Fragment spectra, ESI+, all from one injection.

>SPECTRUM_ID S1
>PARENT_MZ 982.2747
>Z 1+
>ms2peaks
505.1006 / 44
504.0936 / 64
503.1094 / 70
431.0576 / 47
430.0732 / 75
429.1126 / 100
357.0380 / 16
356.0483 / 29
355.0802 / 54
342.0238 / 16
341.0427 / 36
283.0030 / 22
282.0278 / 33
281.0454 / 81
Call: Likely siloxane background ion. This scan alone may not settle the call. Estimated probability 0.93. Observed at 1470 s.

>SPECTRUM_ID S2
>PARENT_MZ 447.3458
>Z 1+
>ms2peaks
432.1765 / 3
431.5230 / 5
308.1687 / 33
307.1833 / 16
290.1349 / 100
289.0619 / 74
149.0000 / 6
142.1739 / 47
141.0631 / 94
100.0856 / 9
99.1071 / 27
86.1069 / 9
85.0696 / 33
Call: Ion formula probably C28H47O4+. This scan alone may not settle the call. Some main peaks are unassigned, so the spectrum may be mixed. Observed at 1495 s.

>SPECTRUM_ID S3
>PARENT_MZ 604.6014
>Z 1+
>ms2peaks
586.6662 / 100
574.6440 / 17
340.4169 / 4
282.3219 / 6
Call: Ion formula probably C40H78NO2+. This scan alone may not settle the call. Some main peaks are unassigned, so the spectrum may be mixed. Observed at 1463 s.

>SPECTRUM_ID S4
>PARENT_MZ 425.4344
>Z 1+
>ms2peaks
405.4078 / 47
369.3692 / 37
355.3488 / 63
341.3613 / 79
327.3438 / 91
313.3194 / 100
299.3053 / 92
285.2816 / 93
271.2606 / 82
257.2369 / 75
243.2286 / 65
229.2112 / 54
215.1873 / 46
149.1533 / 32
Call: Ion formula probably C28H57O2+. Some main peaks are unassigned, so the spectrum may be mixed. Observed at 1445 s.

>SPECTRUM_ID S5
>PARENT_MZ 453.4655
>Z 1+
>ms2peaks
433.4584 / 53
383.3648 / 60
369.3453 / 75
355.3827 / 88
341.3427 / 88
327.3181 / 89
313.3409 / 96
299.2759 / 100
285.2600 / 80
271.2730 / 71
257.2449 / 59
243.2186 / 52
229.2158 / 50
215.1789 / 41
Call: Main product ions: 341.3427 C22H45O2+, 229.2158 C14H29O2+. Ion formula probably C30H61O2+. Some main peaks are unassigned, so the spectrum may be mixed. Observed at 1504 s.

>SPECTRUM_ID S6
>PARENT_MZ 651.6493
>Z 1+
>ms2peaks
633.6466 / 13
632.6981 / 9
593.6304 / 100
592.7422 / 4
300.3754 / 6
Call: Likely inorganic or metal-containing ion. Estimated probability 0.80. Observed at 1432 s.

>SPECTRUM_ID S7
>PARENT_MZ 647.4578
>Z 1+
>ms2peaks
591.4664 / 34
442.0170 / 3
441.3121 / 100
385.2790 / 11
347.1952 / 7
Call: The ion is C42H64O3P+. This scan alone may not settle the call. Observed at 1472 s.

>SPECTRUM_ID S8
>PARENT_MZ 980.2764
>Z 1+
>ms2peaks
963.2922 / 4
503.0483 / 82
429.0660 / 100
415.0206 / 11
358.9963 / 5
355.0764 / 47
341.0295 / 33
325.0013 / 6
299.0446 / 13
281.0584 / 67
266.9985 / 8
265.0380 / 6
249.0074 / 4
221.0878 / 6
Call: Likely siloxane background ion. This scan alone may not settle the call. Estimated probability 0.93. Observed at 1470 s.

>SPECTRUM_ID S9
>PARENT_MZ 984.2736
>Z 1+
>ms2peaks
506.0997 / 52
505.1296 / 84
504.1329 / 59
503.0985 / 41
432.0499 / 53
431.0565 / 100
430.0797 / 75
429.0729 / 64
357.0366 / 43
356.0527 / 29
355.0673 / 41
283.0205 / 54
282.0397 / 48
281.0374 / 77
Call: Likely siloxane background ion. This scan alone may not settle the call. Estimated probability 0.93. Observed at 1472 s.

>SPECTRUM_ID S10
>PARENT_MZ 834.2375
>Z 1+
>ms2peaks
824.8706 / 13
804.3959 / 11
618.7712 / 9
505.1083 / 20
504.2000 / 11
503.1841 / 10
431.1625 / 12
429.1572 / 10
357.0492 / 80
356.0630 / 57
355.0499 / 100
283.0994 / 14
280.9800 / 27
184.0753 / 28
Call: Likely siloxane background ion. This scan alone may not settle the call. Estimated probability 0.93. Observed at 1413 s.

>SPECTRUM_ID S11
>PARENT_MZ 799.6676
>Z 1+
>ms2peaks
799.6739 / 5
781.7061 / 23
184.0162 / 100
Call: C46H92N2O6P+; most likely C46H91N2O6P as [M+H]+. No structure assigned. This scan alone may not settle the call. Estimated probability 0.78. Observed at 1371 s.

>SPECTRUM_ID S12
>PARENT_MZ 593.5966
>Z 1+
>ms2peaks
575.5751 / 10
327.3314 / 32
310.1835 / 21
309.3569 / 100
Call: Ion formula probably C38H77N2O2+. This scan alone may not settle the call. Some main peaks are unassigned, so the spectrum may be mixed. Observed at 1426 s.

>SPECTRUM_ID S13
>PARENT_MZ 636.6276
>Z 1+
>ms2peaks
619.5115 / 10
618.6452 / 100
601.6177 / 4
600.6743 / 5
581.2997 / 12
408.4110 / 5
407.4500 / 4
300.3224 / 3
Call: Ion formula probably C41H82NO3+. Some main peaks are unassigned, so the spectrum may be mixed. Observed at 1488 s.

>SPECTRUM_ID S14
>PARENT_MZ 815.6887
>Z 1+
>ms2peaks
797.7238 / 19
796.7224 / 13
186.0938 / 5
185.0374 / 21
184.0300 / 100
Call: A weak lead: SM 42:2;O2, C47H93N2O6P, [M+H]+. What was isolated is the M+2 isotope of that ion. Estimated probability 0.53. Observed at 1389 s.

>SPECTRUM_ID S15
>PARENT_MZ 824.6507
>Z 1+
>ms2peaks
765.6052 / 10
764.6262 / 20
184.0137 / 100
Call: Ion formula probably C48H91NO7P+. Estimated probability 0.59. Observed at 1369 s.

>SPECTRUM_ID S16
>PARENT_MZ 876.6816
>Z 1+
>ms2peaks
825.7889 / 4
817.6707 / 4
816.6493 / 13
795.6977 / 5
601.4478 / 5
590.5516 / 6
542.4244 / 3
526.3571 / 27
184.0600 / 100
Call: Probably PC O-44:6, C52H94NO7P, as [M+H]+. This scan alone may not settle the call. Estimated probability 0.76. Observed at 1416 s.

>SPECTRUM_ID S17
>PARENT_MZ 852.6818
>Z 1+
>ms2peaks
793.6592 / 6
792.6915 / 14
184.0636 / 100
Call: Ion formula probably C50H95NO7P+. This scan alone may not settle the call. Observed at 1429 s.

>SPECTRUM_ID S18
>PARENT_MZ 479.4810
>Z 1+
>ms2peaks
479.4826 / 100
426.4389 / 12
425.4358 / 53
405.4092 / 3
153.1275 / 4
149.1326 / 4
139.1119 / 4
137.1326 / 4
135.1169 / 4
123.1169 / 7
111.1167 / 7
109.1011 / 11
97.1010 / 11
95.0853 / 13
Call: Fragment formulas: 425.4358 C28H57O2+, 123.1169 C9H15+, 111.1167 C8H15+, 109.1011 C8H13+, 97.1010 C7H13+, 95.0853 C7H11+. Ion formula probably C32H63O2+. Estimated probability 0.58. Observed at 1445 s.

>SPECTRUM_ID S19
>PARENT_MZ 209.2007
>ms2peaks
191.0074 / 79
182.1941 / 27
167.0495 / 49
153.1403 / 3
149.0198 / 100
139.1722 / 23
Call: The ion is C13H25N2+. This scan alone may not settle the call. Some main peaks are unassigned, so the spectrum may be mixed. Observed at 1489 s.

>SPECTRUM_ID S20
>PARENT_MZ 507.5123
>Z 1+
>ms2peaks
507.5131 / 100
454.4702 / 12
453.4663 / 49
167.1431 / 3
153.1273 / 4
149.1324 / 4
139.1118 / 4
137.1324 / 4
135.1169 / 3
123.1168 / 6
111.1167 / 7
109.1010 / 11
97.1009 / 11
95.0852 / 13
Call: Fragments: 453.4663 C30H61O2+, 97.1009 C7H13+, 95.0852 C7H11+. Ion formula probably C34H67O2+. Estimated probability 0.52. Observed at 1500 s.

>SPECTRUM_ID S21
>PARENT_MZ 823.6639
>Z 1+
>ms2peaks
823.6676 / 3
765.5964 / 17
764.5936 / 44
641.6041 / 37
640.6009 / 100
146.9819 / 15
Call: Losses from the precursor: C3H9N to 764.5936. Fragment formulas: 764.5936 C43H84NNaO6P+, 146.9819 C2H5NaO4P+. C46H93N2NaO6P+; most likely C46H93N2O6P as [M+Na]+. No structure assigned. Class: Sphingolipids. Estimated probability 0.90. Observed at 1414 s.

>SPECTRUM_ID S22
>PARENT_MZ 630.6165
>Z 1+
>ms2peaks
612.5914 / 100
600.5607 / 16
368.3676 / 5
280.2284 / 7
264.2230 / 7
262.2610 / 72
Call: Likely inorganic or metal-containing ion. Estimated probability 0.80. Observed at 1468 s.

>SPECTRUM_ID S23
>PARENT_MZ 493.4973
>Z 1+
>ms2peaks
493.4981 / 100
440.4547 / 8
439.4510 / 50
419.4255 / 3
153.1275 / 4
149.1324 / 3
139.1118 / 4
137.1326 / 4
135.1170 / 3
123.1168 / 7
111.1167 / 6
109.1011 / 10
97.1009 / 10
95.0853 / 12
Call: Ion formula probably C33H65O2+. This scan alone may not settle the call. Estimated probability 0.72. Observed at 1475 s.

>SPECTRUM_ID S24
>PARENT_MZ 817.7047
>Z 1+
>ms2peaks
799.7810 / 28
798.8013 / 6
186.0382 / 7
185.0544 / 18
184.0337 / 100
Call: Ion formula probably C47H96N2O6P+. What was isolated is the M+2 isotope of that ion. Observed at 1450 s.

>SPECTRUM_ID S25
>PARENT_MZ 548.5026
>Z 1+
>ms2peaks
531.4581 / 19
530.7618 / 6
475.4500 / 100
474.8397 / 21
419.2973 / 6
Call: [M+NH4]+ of C35H62O3; probably Irganox 1076, CCCCCCCCCCCCCCCCCCOC(=O)CCc1cc(C(C)(C)C)c(O)c(C(C)(C)C)c1 or a near isomer. Class: Fatty Acyls. This scan alone may not settle the call. Estimated probability 0.78. Observed at 1397 s.
Structure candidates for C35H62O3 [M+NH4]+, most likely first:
- Irganox 1076, CCCCCCCCCCCCCCCCCCOC(=O)CCc1cc(C(C)(C)C)c(O)c(C(C)(C)C)c1 0.78
- not listed 0.22

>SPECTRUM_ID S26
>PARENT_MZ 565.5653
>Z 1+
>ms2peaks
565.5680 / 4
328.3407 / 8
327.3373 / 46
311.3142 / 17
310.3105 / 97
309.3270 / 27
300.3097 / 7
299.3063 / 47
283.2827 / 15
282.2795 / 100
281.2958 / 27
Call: Main product ions: 327.3373 C20H43N2O+, 310.3105 C20H40NO+, 309.3270 C20H41N2+, 299.3063 C18H39N2O+, 282.2795 C18H36NO+, 281.2958 C18H37N2+. [M+H]+ of C36H72N2O2; probably N-[2-(hexadecanoylamino)ethyl]octadecanamide, CCCCCCCCCCCCCCCCCC(=O)NCCNC(=O)CCCCCCCCCCCCCCC or a near isomer. Class: Fatty Acyls. Estimated probability 0.73. Observed at 1358 s.
Structure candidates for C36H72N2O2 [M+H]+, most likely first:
- N-[2-(hexadecanoylamino)ethyl]octadecanamide, CCCCCCCCCCCCCCCCCC(=O)NCCNC(=O)CCCCCCCCCCCCCCC 0.73
- not listed 0.27

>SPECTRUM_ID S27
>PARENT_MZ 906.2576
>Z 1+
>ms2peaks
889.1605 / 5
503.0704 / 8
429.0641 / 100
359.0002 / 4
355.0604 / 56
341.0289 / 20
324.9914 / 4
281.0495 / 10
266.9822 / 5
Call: Likely siloxane background ion. This scan alone may not settle the call. Estimated probability 0.93. Observed at 1447 s.

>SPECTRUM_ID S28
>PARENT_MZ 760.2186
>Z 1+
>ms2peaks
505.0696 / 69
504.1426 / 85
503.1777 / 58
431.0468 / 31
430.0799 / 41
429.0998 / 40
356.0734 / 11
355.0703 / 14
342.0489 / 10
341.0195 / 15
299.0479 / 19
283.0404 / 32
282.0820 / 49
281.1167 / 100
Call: Likely siloxane background ion. This scan alone may not settle the call. Estimated probability 0.93. Observed at 1354 s.

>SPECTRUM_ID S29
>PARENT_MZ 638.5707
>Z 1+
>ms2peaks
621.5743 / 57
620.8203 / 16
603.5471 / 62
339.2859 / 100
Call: The ion is C39H76NO5+. This scan alone may not settle the call. Some main peaks are unassigned, so the spectrum may be mixed. Observed at 1396 s.

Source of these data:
Source: Homo sapiens
Study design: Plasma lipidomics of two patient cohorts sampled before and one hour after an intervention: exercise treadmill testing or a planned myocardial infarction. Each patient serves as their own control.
Extract: modified Folch chloroform/methanol
Material: plasma
Method: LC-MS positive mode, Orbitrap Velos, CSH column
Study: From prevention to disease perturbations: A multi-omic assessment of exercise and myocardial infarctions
